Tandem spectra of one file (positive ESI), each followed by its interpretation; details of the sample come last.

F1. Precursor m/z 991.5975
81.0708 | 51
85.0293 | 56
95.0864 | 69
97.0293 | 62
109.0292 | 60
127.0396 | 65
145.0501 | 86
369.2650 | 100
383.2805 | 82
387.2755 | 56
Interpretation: Fragments with one fitting formula: 127.0396 C6H7O3+, 109.0292 C6H5O2+, 97.0293 C5H5O2+, 95.0864 C7H11+, 85.0293 C4H5O2+, 81.0708 C6H9+. Observed at 7.6 min.

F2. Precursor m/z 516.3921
89.0606 | 100
91.0551 | 46 (C7H7+)
121.0655 | 54 (C8H9O+)
133.0866 | 68
165.0916 | 41 (C10H13O2+)
249.1131 | 44 (C14H17O4+)
277.1081 | 66
295.1187 | 99
305.2483 | 34
359.2079 | 42 (C18H31O7+)
Interpretation: Tentative composition C28H54NO7+. Confidence 0.80. Observed at 7.7 min.

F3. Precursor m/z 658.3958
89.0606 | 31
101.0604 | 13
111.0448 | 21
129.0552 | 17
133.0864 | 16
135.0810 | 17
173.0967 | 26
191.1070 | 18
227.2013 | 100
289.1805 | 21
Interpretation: Fragments with one fitting formula: 135.0810 C9H11O+, 133.0864 C6H13O3+, 129.0552 C6H9O3+, 111.0448 C6H7O2+, 101.0604 C5H9O2+, 89.0606 C4H9O2+. Possible markers: 133.0864 (polyethylene glycol unit), 89.0606 (polyethylene glycol unit). Observed at 7.9 min.

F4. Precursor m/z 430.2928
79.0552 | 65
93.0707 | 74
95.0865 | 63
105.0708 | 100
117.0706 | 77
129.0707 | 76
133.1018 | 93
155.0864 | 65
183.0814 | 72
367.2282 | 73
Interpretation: Tentative formulas, best first: C21H40N3O6+ (95% of fragment height). Fragments with one fitting formula: 155.0864 C12H11+, 133.1018 C10H13+, 129.0707 C10H9+, 117.0706 C9H9+, 105.0708 C8H9+, 95.0865 C7H11+, 93.0707 C7H9+, 79.0552 C6H7+. Observed at 7.6 min.

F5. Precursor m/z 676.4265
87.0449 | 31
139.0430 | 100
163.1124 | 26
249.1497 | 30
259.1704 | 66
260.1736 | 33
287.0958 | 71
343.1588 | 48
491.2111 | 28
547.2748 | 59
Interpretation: Fragments with one fitting formula: 163.1124 C11H15O+, 87.0449 C4H7O2+. Observed at 7.8 min.

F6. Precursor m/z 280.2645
81.0708 | 62 (C6H9+)
83.0865 | 44 (C6H11+)
95.0865 | 64 (C7H11+)
97.1021 | 36 (C7H13+)
109.1020 | 54 (C8H13+)
121.1020 | 28 (C9H13+)
123.1175 | 33 (C9H15+)
245.2272 | 63 (C18H29+)
263.2380 | 100 (C18H31O+)
280.2646 | 79 (C18H34NO+ precursor)
Interpretation: Likely the lipid FA 18:2 amide (C18H33NO, [M+H]+). Confidence 0.74. Observed at 7.8 min.

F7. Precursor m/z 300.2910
81.0708 | 13 (C6H9+)
83.0864 | 10 (C6H11+)
85.1021 | 16 (C6H13+)
95.0865 | 21 (C7H11+)
109.1020 | 11 (C8H13+)
218.0643 | 9
268.2642 | 10 (C17H34NO+)
282.2802 | 25 (C18H36NO+)
283.2642 | 84 (C18H35O2+)
300.2909 | 100 (C18H38NO2+ precursor)
Interpretation: Likely Palmitoylethanolamide, CCCCCCCCCCCCCCCC(=O)NCCO or a close isomer (C18H37NO2, [M+H]+). Class: Organonitrogen compounds. Confidence 0.75. Observed at 7.8 min.
Structure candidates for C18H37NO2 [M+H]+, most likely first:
  Palmitoylethanolamide, CCCCCCCCCCCCCCCC(=O)NCCO: 75%
  2-aminoethyl hexadecanoate, CCCCCCCCCCCCCCCC(=O)OCCN: 4%
  other: 21%

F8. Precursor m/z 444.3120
81.0709 | 49 (C6H9+)
105.0707 | 51 (C8H9+)
117.0705 | 60 (C9H9+)
129.0706 | 58 (C10H9+)
142.0659 | 100 (C10H8N+)
155.0862 | 44 (C12H11+)
171.1175 | 44 (C13H15+)
183.0812 | 62 (C13H11O+)
363.2331 | 45 (C25H31O2+)
381.2442 | 46 (C25H33O3+)
Interpretation: Tentative composition C27H42NO4+. Confidence 0.83. Observed at 7.7 min.
Structure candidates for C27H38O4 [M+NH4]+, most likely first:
  1-hydroxy-25,27-didehydrovitamin D3 26,23-lactone, C=C1CC(CC(C)C2CCC3C(=CC=C4CC(O)CC(O)C4=C)CCCC32C)OC1=O: 14%
  C=C1CC(CC(C)C2CCC3C(=CC=C4CC(O)C(=C)C(O)C4)CCCC32C)OC1=O: 4%
  other: 82%

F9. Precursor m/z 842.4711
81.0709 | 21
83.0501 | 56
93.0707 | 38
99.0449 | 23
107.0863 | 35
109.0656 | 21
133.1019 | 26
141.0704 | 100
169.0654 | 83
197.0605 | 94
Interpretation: Fragments with one fitting formula: 141.0704 C11H9+, 133.1019 C10H13+, 109.0656 C7H9O+, 107.0863 C8H11+, 99.0449 C5H7O2+, 93.0707 C7H9+, 83.0501 C5H7O+, 81.0709 C6H9+. Observed at 7.6 min.

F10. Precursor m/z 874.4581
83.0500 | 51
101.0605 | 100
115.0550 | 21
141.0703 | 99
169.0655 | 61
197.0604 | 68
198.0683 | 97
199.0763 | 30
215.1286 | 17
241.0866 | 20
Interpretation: Fragments with one fitting formula: 141.0703 C11H9+, 115.0550 C9H7+, 101.0605 C5H9O2+, 83.0500 C5H7O+. Observed at 7.8 min.

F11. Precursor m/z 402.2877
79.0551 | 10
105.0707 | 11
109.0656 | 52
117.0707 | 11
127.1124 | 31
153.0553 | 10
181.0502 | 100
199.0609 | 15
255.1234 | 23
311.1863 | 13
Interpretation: Fragments with one fitting formula: 153.0553 C8H9O3+, 127.1124 C8H15O+, 117.0707 C9H9+, 109.0656 C7H9O+, 105.0707 C8H9+, 79.0551 C6H7+. Observed at 7.8 min.

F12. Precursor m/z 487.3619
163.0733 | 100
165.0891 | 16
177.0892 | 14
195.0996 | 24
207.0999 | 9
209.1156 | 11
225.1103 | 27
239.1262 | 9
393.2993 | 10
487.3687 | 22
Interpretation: Likely formula C25H52O7 ([M+Na]+, ion C25H52NaO7+). Class: Organooxygen compounds. Another ion of the same compound would help confirm this. Confidence 0.90. Observed at 7.9 min.

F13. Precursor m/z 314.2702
76.0766 | 31 (C3H10NO+)
81.0710 | 9 (C6H9+)
90.0559 | 100 (C3H8NO2+)
95.0866 | 7 (C7H11+)
132.1027 | 50 (C6H14NO2+)
137.0960 | 8 (C9H13O+)
165.0916 | 8 (C10H13O2+)
166.0952 | 9
171.0705 | 7
240.1679 | 12
Interpretation: Likely formula C18H35NO3 ([M+H]+, ion C18H36NO3+). Class: Carboxylic acids and derivatives. Confidence 0.90. Observed at 7.8 min.

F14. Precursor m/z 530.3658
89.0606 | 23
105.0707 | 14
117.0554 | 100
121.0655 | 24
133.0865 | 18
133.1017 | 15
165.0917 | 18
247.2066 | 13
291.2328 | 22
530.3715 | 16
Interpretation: Fragments with one fitting formula: 133.1017 C10H13+, 133.0865 C6H13O3+, 121.0655 C8H9O+, 117.0554 C5H9O3+, 105.0707 C8H9+, 89.0606 C4H9O2+. Possible markers: 133.0865 (polyethylene glycol unit), 89.0606 (polyethylene glycol unit). Observed at 7.7 min.

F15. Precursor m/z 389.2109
81.0708 | 5 (C6H9+)
91.0550 | 5 (C7H7+)
95.0862 | 4 (C7H11+)
109.1020 | 4 (C8H13+)
177.0890 | 5 (C9H14NaO2+)
195.0657 | 5
196.0693 | 7
277.1576 | 4 (C18H22NaO+)
305.2363 | 4
389.2097 | 100 (C24H30NaO3+ precursor)
Interpretation: Ion formula C24H30NaO3+; adduct and structure open. Another ion of the same compound would help confirm this. Confidence 0.95. Observed at 7.7 min.

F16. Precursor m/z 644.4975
85.1021 | 18 (C6H13+)
87.0450 | 8 (C4H7O2+)
89.0606 | 100 (C4H9O2+)
117.0917 | 8 (C6H13O2+)
133.0865 | 54 (C6H13O3+)
177.0891 | 8
177.1130 | 18 (C8H17O4+)
257.2484 | 7 (C16H33O2+)
301.2748 | 4 (C18H37O3+)
627.4691 | 5 (C32H67O11+)
Interpretation: Tentatively CCCCCCCCCCCCOCCOCCOCCOCCOCCOCCOCCOCCOCCOCCO or a related isomer (C32H66O11, [M+NH4]+). Class: Organooxygen compounds. Confidence 0.67. Observed at 7.6 min.
Structure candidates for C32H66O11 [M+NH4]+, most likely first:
  CCCCCCCCCCCCOCCOCCOCCOCCOCCOCCOCCOCCOCCOCCO: 67%
  CC(C)CC(C)CC(CC(C)C)OCCOCCOCCOCCOCCOCCOCCOCCOCCOCCO: 3%
  other: 30%

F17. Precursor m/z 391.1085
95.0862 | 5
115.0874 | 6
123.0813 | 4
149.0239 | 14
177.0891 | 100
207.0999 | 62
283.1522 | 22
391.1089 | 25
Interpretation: Ion formula C21H21NaO4P+; adduct and structure open. Another ion of the same compound would help confirm this. Observed at 7.6 min.

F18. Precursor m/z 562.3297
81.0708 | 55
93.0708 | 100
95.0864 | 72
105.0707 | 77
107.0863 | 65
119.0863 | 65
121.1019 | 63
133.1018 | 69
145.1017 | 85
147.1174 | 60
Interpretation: Fragments with one fitting formula: 147.1174 C11H15+, 145.1017 C11H13+, 133.1018 C10H13+, 121.1019 C9H13+, 119.0863 C9H11+, 107.0863 C8H11+, 105.0707 C8H9+, 95.0864 C7H11+, 93.0708 C7H9+, 81.0708 C6H9+. Observed at 7.7 min.

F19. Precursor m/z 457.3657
86.0974 | 100 (C5H12N+)
95.0865 | 4 (C7H11+)
97.1020 | 5 (C7H13+)
132.1026 | 92 (C6H14NO2+)
143.1185 | 25 (C7H15N2O+)
189.1241 | 23 (C8H17N2O3+)
251.2385 | 4 (C17H31O+)
280.2646 | 24 (C18H34NO+)
298.2752 | 26 (C18H36NO2+)
326.2701 | 40 (C19H36NO3+)
Interpretation: Likely formula C25H48N2O5 ([M+H]+, ion C25H49N2O5+). Class: Carboxylic acids and derivatives. Confidence 0.79. Observed at 7.6 min.

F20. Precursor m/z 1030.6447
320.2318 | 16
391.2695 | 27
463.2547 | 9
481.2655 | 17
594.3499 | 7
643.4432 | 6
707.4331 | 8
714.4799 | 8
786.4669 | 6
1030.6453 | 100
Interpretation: Likely formula C51H89N7O13 ([M+Na]+, ion C51H89N7NaO13+). Confidence 0.99. Observed at 7.8 min.
Structure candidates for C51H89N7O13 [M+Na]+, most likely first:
  Surfactin A, CC(C)CCCCCCCC1CC(=O)NC(CCC(=O)O)C(=O)NC(CC(C)C)C(=O)NC(CC(C)C)C(=O)NC(C(C)C)C(=O)NC(CC(=O)O)C(=O)NC(CC(C)C)C(=O)NC(CC(C)C)C(=O)O1: 17%
  CCC(C)C1NC(=O)C(CC(C)C)NC(=O)C(CC(=O)O)NC(=O)C(C(C)C)NC(=O)C(CC(C)C)NC(=O)C(CC(C)C)NC(=O)C(CCC(=O)O)NC(=O)CC(CCCCCCCC(C)C)OC1=O: 8%
  CCC(C)CCCCCCC1CC(=O)NC(CCC(=O)O)C(=O)NC(CC(C)C)C(=O)NC(CC(C)C)C(=O)NC(C(C)C)C(=O)NC(CC(=O)O)C(=O)NC(CC(C)C)C(=O)NC(CC(C)C)C(=O)O1: 8%
  CCC(C)CCCCCCC1CC(=O)NC(CCC(=O)O)C(=O)NC(CC(C)C)C(=O)NC(CC(C)C)C(=O)NC(C(C)C)C(=O)NC(CC(=O)O)C(=O)NC(CC(C)C)C(=O)NC(C(C)CC)C(=O)O1: 6%
  Gageostatin C, CCC(C)CC(C)CCCC=CC(=O)NC(CCC(=O)O)C(=O)NC(CC(C)C)C(=O)NC(CC(C)C)C(=O)NC(C(=O)NC(CC(=O)O)C(=O)NC(CC(C)C)C(=O)NC(CC(C)C)C(=O)O)C(C)C: 3%
  other: 58%

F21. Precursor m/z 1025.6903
84.0454 | 19 (C4H6NO+)
86.0974 | 100 (C5H12N+)
199.1813 | 33 (C11H23N2O+)
201.1243 | 25 (C9H17N2O3+)
227.1764 | 35 (C12H23N2O2+)
324.2188 | 28
328.1881 | 15 (C15H26N3O5+)
342.2338 | 24
441.2729 | 16
685.4525 | 35
Interpretation: Tentatively CCC(C)CCCCCCC1CC(=O)NC(CCC(=O)O)C(=O)NC(CC(C)C)C(=O)NC(CC(C)C)C(=O)NC(C(C)C)C(=O)NC(CC(=O)O)C(=O)NC(CC(C)C)C(=O)NC(C(C)CC)C(=O)O1 or a related isomer (C51H89N7O13, [M+NH4]+). Confidence 0.51. Observed at 7.8 min.
Structure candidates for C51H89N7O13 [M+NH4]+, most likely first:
  Surfactin A, CC(C)CCCCCCCC1CC(=O)NC(CCC(=O)O)C(=O)NC(CC(C)C)C(=O)NC(CC(C)C)C(=O)NC(C(C)C)C(=O)NC(CC(=O)O)C(=O)NC(CC(C)C)C(=O)NC(CC(C)C)C(=O)O1: 24%
  CCC(C)CCCCCCC1CC(=O)NC(CCC(=O)O)C(=O)NC(CC(C)C)C(=O)NC(CC(C)C)C(=O)NC(C(C)C)C(=O)NC(CC(=O)O)C(=O)NC(CC(C)C)C(=O)NC(C(C)CC)C(=O)O1: 12%
  CCC(C)C1NC(=O)C(CC(C)C)NC(=O)C(CC(=O)O)NC(=O)C(C(C)C)NC(=O)C(CC(C)C)NC(=O)C(CC(C)C)NC(=O)C(CCC(=O)O)NC(=O)CC(CCCCCCCC(C)C)OC1=O: 9%
  CCC(C)CCCCCCC1CC(=O)NC(CCC(=O)O)C(=O)NC(CC(C)C)C(=O)NC(CC(C)C)C(=O)NC(C(C)C)C(=O)NC(CC(=O)O)C(=O)NC(CC(C)C)C(=O)NC(CC(C)C)C(=O)O1: 3%
  other: 52%

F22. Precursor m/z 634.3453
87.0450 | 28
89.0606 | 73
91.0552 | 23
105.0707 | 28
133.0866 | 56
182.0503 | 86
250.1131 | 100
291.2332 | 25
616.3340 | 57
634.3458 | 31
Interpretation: Losses from the precursor: H2O to 616.3340. Fragments with one fitting formula: 133.0866 C6H13O3+, 105.0707 C8H9+, 91.0552 C7H7+, 89.0606 C4H9O2+, 87.0450 C4H7O2+. Possible markers: 133.0866 (polyethylene glycol unit), 91.0552 (benzyl or tropylium), 89.0606 (polyethylene glycol unit). Observed at 7.7 min.

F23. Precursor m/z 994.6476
84.0453 | 17 (C4H6NO+)
86.0973 | 100 (C5H12N+)
199.1813 | 30 (C11H23N2O+)
201.1242 | 22 (C9H17N2O3+)
227.1762 | 26 (C12H23N2O2+)
229.1191 | 13 (C10H17N2O4+)
310.2028 | 22 (C17H28NO4+)
328.2140 | 18
441.2818 | 14
685.4517 | 23
Interpretation: Likely formula C50H87N7O13 ([M+H]+, ion C50H88N7O13+). Class: Peptidomimetics. Confidence 0.96. Observed at 7.7 min.
Structure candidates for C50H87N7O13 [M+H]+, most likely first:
  CCCCCCCCCC1CC(=O)NC(CCC(=O)O)C(=O)NC(CC(C)C)C(=O)NC(CC(C)C)C(=O)NC(C(C)C)C(=O)NC(CC(=O)O)C(=O)NC(CC(C)C)C(=O)NC(CC(C)C)C(=O)O1: 23%
  Lipopeptide NO, CC(C)CCCCCCC1CC(=O)NC(CCC(=O)O)C(=O)NC(CC(C)C)C(=O)NC(CC(C)C)C(=O)NC(C(C)C)C(=O)NC(CC(=O)O)C(=O)NC(CC(C)C)C(=O)NC(CC(C)C)C(=O)O1: 20%
  other: 57%

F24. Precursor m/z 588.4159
85.1021 | 6 (C6H13+)
87.0450 | 100 (C4H7O2+)
89.0606 | 15
99.0449 | 7 (C5H7O2+)
119.0863 | 13 (C9H11+)
121.0656 | 7 (C8H9O+)
133.0866 | 9
145.1017 | 7 (C11H13+)
219.0662 | 6 (C12H11O4+)
588.4159 | 7 (C31H58NO9+ precursor)
Interpretation: Tentatively CCCCCCCCCc1ccc(OCCOCCOCCOCCOCCOCCOCCOC(C)=O)cc1 (C31H54O9, [M+NH4]+). Confidence 0.58. Observed at 7.8 min.
Structure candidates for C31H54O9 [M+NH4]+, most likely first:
  CCCCCCCCCc1ccc(OCCOCCOCCOCCOCCOCCOCCOC(C)=O)cc1: 58%
  CCCCCCCCCc1ccc(OCCOCCOCCOCCOCCOCCOCCOCC=O)cc1: 4%
  CCCCCCCCCc1ccc(OCCOCCOCCOCCOCCOCCOCCCC(=O)O)cc1: 4%
  other: 34%

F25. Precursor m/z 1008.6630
84.0453 | 18 (C4H6NO+)
86.0973 | 100 (C5H12N+)
199.1813 | 31 (C11H23N2O+)
201.1242 | 22 (C9H17N2O3+)
227.1763 | 29 (C12H23N2O2+)
229.1190 | 13 (C10H17N2O4+)
324.2188 | 22
342.2346 | 18 (C26H30+•)
441.2724 | 15
685.4520 | 23
Interpretation: Likely formula C51H89N7O13 ([M+H]+, ion C51H90N7O13+). Confidence 0.99. Observed at 7.8 min.
Structure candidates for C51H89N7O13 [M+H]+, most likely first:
  Surfactin A, CC(C)CCCCCCCC1CC(=O)NC(CCC(=O)O)C(=O)NC(CC(C)C)C(=O)NC(CC(C)C)C(=O)NC(C(C)C)C(=O)NC(CC(=O)O)C(=O)NC(CC(C)C)C(=O)NC(CC(C)C)C(=O)O1: 30%
  CCC(C)CCCCCCC1CC(=O)NC(CCC(=O)O)C(=O)NC(CC(C)C)C(=O)NC(CC(C)C)C(=O)NC(C(C)C)C(=O)NC(CC(=O)O)C(=O)NC(CC(C)C)C(=O)NC(C(C)CC)C(=O)O1: 16%
  CCC(C)CCCCCCC1CC(=O)NC(CCC(=O)O)C(=O)NC(CC(C)C)C(=O)NC(CC(C)C)C(=O)NC(C(C)C)C(=O)NC(CC(=O)O)C(=O)NC(CC(C)C)C(=O)NC(CC(C)C)C(=O)O1: 16%
  CCC(C)C1NC(=O)C(CC(C)C)NC(=O)C(CC(=O)O)NC(=O)C(C(C)C)NC(=O)C(CC(C)C)NC(=O)C(CC(C)C)NC(=O)C(CCC(=O)O)NC(=O)CC(CCCCCCCC(C)C)OC1=O: 13%
  other: 25%

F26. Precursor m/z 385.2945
81.0708 | 19 (C6H9+)
91.0551 | 16 (C7H7+)
93.0708 | 16 (C7H9+)
105.0707 | 20 (C8H9+)
109.1020 | 14 (C8H13+)
117.0706 | 17 (C9H9+)
121.0655 | 17 (C8H9O+)
129.0706 | 15
133.1018 | 17 (C10H13+)
385.2939 | 100 (C20H42NaO5+ precursor)
Interpretation: Tentatively 3,6,9,12-Tetraoxatetracosan-1-ol, CCCCCCCCCCCCOCCOCCOCCOCCO or a related isomer (C20H42O5, [M+Na]+). Another ion of the same compound would help confirm this. Confidence 0.66. Observed at 7.7 min.

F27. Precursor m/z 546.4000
85.1021 | 20 (C6H13+)
87.0450 | 21 (C4H7O2+)
89.0606 | 100
121.0655 | 41 (C8H9O+)
133.0866 | 65
147.0811 | 16 (C10H11O+)
165.0917 | 20 (C10H13O2+)
177.1131 | 20
247.2065 | 19 (C17H27O+)
291.2328 | 30 (C19H31O2+)
Interpretation: Tentatively CCCCCCCCCc1ccc(OCCOCCOCCOCCOCCOCCOCCO)cc1 or a related isomer (C29H52O8, [M+NH4]+). Confidence 0.52. Observed at 7.6 min.
Structure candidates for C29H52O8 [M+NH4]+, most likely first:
  CCCCCCCCCc1ccc(OCCOCCOCCOCCOCCOCCOCCO)cc1: 22%
  CCCCCCC(C)(C)c1ccc(OCCOCCOCCOCCOCCOCCOCCO)cc1: 18%
  other: 60%

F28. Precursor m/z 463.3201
93.0708 | 81 (C7H9+)
95.0864 | 87 (C7H11+)
105.0708 | 65 (C8H9+)
107.0864 | 100 (C8H11+)
119.0863 | 67 (C9H11+)
121.1020 | 56 (C9H13+)
133.1019 | 64 (C10H13+)
145.1018 | 73 (C11H13+)
159.1175 | 55 (C12H15+)
185.1332 | 47 (C14H17+)
Interpretation: Tentative composition C31H43O3+. Confidence 0.81. Observed at 7.6 min.

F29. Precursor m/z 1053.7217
84.0454 | 18 (C4H6NO+)
86.0974 | 100 (C5H12N+)
199.1813 | 28 (C11H23N2O+)
201.1242 | 22 (C9H17N2O3+)
227.1764 | 27 (C12H23N2O2+)
229.1192 | 12 (C10H17N2O4+)
324.2191 | 21
328.1878 | 13 (C15H26N3O5+)
342.2343 | 15
685.4525 | 21
Interpretation: Tentatively CCCCCCCCCCCCC1CC(=O)NC(CCC(=O)O)C(=O)NC(CC(C)C)C(=O)NC(CC(C)C)C(=O)NC(C(C)C)C(=O)NC(CC(=O)O)C(=O)NC(CC(C)C)C(=O)NC(CC(C)C)C(=O)O1 or a related isomer (C53H93N7O13, [M+NH4]+). Confidence 0.52. Observed at 7.8 min.
Structure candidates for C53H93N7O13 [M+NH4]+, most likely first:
  CCCCCCCCCCCCC1CC(=O)NC(CCC(=O)O)C(=O)NC(CC(C)C)C(=O)NC(CC(C)C)C(=O)NC(C(C)C)C(=O)NC(CC(=O)O)C(=O)NC(CC(C)C)C(=O)NC(CC(C)C)C(=O)O1: 6%
  Surfactin C, CC(C)CCCCCCCCCC1CC(O)=NC(CCC(=O)O)C(O)=NC(CC(C)C)C(O)=NC(CC(C)C)C(O)=NC(C(C)C)C(O)=NC(CC(=O)O)C(O)=NC(CC(C)C)C(O)=NC(CC(C)C)C(=O)O1: 6%
  other: 88%

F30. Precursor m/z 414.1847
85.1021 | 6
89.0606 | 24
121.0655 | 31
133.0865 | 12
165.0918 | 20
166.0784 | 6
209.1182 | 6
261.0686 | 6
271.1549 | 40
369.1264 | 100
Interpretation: Losses from the precursor: C2H7N to 369.1264. Fragments with one fitting formula: 133.0865 C6H13O3+, 121.0655 C8H9O+, 89.0606 C4H9O2+, 85.1021 C6H13+. Possible markers: 89.0606 (polyethylene glycol unit). Observed at 7.6 min.

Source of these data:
The study covers: Epicoccum, Bacillus
Instrument: Q Exactive
Preparation in this study: Crude extracts of 1 L cultures grown for 1 week; analysed on a Q Exactive mass spectrometer.
Time: 1 week
Material: crude extract of culture
Data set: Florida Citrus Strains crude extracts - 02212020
Keywords: citrus
Repository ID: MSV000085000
